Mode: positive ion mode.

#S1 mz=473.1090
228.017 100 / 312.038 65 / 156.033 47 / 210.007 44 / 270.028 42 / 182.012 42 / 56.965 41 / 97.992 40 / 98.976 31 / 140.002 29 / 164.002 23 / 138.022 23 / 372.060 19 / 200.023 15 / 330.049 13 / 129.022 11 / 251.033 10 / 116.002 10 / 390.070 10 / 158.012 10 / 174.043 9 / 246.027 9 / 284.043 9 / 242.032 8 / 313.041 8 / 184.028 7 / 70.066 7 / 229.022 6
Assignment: Fragments with one fitting formula: 70.066 C4H8N+. No formula scored well. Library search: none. RT 0.4 min.

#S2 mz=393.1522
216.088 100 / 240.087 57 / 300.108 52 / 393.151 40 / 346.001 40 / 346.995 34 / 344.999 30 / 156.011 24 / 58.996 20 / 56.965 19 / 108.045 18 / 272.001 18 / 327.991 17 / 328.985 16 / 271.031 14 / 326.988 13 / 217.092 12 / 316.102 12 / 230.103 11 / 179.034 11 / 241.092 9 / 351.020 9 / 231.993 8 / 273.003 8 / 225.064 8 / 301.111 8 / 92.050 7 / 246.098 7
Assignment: Best ion formula, uncertain: C16H21N6O6+. RT 0.4 min.

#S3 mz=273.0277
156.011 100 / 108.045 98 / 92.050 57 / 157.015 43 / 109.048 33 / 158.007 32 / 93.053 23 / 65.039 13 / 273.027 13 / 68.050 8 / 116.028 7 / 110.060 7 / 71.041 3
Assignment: Fragments with one fitting formula: 110.060 C6H8NO+, 108.045 C6H6NO+, 92.050 C6H6N+, 68.050 C4H6N+, 65.039 C5H5+. No formula scored well. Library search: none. RT 0.4 min.

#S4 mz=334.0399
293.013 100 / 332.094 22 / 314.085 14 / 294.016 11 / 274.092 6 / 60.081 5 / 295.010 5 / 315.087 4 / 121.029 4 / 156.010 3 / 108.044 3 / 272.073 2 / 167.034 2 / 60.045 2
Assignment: Fragments with one fitting formula: 60.081 C3H10N+. Tentative formulas, best first: C17H14Cl2NO2+ (41% of fragment height). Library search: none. RT 0.4 min.

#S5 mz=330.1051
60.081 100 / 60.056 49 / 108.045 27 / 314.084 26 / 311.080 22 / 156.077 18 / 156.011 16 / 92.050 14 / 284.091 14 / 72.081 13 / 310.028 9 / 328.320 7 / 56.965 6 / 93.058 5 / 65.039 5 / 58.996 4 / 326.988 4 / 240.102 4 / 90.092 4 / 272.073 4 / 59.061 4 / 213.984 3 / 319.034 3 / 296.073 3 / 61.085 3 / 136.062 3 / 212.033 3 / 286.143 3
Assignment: Fragments with one fitting formula: 156.077 C6H10N3O2+, 108.045 C6H6NO+, 92.050 C6H6N+, 72.081 C4H10N+, 60.081 C3H10N+. No formula scored well. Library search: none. RT 0.4 min.

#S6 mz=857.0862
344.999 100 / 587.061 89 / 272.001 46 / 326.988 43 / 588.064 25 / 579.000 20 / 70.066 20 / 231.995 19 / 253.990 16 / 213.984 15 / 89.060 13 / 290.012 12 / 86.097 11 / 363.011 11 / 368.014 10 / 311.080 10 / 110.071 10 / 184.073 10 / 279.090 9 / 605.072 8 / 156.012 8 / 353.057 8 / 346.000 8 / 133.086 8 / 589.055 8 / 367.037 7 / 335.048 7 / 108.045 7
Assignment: Fragments with one fitting formula: 133.086 C6H13O3+, 110.071 C5H8N3+, 108.045 C6H6NO+, 89.060 C4H9O2+, 86.097 C5H12N+, 70.066 C4H8N+. Often a marker: 70.066 (proline immonium); isomers are possible. No formula scored well. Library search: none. RT 0.4 min.

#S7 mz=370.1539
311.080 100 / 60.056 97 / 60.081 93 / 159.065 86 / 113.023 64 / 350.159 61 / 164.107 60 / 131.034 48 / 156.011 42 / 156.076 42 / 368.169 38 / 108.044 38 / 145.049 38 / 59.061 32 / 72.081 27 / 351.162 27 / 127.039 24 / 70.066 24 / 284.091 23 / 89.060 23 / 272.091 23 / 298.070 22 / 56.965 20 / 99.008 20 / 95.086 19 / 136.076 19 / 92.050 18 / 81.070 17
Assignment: Neutral losses: C3H9N to 311.080. Fragments with one fitting formula: 156.076 C6H10N3O2+, 127.039 C6H7O3+, 113.023 C5H5O3+, 99.008 C4H3O3+, 95.086 C7H11+, 92.050 C6H6N+, 89.060 C4H9O2+, 81.070 C6H9+, 72.081 C4H10N+, 70.066 C4H8N+, 60.081 C3H10N+, 59.061 C2H7N2+. Often a marker: 89.060 (polyethylene glycol unit), 70.066 (proline immonium); isomers are possible. No formula scored well. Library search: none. RT 0.5 min.

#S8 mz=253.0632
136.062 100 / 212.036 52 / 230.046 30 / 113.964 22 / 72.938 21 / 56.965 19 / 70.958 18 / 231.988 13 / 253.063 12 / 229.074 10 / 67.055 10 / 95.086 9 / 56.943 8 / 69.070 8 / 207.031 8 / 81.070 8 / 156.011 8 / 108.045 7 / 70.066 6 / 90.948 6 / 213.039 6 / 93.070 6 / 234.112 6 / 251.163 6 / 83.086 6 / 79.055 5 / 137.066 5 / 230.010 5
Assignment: Fragments with one fitting formula: 108.045 C6H6NO+, 95.086 C7H11+, 93.070 C7H9+, 83.086 C6H11+, 81.070 C6H9+, 79.055 C6H7+, 70.066 C4H8N+, 69.070 C5H9+, 67.055 C5H7+. No formula scored well. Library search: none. RT 0.5 min.

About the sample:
Acquired on: Q Exactive Plus
Study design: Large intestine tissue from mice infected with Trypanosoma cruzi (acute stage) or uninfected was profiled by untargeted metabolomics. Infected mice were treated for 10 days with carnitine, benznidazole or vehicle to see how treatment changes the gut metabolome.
Run details: run type: standard; method: C8 reverse phase, positive mode ddMS2, Q Exactive Plus
Project: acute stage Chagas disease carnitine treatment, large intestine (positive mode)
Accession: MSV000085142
